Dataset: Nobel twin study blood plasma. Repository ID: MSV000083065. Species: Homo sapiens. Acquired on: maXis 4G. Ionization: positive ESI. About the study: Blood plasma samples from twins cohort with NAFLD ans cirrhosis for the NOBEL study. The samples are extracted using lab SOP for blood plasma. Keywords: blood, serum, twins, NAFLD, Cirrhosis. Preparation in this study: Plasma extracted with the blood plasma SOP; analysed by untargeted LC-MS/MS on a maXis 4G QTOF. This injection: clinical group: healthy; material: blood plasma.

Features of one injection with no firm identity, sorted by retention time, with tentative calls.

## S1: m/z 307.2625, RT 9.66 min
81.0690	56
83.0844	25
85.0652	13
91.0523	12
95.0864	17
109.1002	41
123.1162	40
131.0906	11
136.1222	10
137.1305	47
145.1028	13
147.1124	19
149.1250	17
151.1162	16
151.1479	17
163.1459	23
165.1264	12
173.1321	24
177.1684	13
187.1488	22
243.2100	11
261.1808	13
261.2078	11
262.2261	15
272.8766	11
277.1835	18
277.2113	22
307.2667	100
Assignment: By mass alone: 151.1479 C11H19+, 123.1162 C9H15+.

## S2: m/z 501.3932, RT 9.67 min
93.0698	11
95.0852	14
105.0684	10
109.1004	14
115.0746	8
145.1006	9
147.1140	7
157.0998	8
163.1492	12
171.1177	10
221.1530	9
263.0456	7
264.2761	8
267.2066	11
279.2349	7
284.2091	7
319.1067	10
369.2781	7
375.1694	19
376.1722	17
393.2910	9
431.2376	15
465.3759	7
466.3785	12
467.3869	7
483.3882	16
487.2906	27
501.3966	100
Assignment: By mass alone: 145.1006 C11H13+, 115.0746 C6H11O2+, 109.1004 C8H13+, 95.0852 C7H11+, 93.0698 C7H9+.

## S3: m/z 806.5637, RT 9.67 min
86.0957	5	C5H12N+
104.1070	1
124.9994	7
146.9829	5	C4H4O4P+
166.0681	1
175.1471	1
184.0731	100
185.0748	4
186.0815	1
283.9889	1
475.2266	1
621.4821	5
745.4784	3
746.4710	1
767.2016	1
784.5955	2
804.5530	10
806.5641	10	precursor
Assignment: Best ion formula, uncertain: C44H82NNaO8P+. Another ion of the same compound would help confirm this. Estimated probability 0.67.

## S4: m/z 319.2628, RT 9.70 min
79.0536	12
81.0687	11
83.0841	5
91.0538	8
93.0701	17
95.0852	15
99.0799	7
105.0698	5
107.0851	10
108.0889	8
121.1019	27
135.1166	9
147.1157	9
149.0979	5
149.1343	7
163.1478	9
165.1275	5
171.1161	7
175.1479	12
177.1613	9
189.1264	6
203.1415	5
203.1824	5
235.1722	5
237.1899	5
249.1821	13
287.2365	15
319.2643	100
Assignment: Losses from the precursor: CH4O to 287.2365. By mass alone: 165.1275 C11H17O+, 163.1478 C12H19+, 135.1166 C10H15+, 107.0851 C8H11+, 105.0698 C8H9+, 99.0799 C6H11O+, 95.0852 C7H11+, 93.0701 C7H9+, 91.0538 C7H7+, 79.0536 C6H7+. Often a marker: 91.0538 (benzyl or tropylium); isomers are possible.

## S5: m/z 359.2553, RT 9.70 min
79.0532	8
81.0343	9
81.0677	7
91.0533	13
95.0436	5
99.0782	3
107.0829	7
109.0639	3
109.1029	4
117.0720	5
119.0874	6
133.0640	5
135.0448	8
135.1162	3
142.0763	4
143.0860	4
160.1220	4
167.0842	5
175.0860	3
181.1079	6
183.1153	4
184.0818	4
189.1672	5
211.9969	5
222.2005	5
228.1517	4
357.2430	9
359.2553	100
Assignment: Best ion formula, uncertain: C21H36NaO3+.

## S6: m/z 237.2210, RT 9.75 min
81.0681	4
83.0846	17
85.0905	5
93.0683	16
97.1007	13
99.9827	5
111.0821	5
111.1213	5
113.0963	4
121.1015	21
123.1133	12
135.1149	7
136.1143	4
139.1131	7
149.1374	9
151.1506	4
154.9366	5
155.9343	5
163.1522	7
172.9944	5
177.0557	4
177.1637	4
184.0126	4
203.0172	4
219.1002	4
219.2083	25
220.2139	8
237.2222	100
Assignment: By mass alone: 113.0963 C7H13O+, 97.1007 C7H13+.

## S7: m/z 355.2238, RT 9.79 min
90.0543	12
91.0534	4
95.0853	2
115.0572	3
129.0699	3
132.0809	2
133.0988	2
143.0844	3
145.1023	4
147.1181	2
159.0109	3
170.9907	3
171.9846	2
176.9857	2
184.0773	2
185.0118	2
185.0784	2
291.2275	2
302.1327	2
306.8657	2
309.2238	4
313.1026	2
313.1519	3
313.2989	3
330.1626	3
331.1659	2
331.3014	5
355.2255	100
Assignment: Best ion formula, uncertain: C21H32NaO3+.

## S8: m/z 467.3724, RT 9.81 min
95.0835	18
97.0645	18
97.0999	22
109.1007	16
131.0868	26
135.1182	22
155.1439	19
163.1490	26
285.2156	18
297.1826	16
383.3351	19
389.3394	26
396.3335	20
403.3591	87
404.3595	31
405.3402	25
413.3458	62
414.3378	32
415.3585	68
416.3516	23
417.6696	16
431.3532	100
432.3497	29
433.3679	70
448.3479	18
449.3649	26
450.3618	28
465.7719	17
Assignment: Best ion formula, uncertain: C28H51O5+.
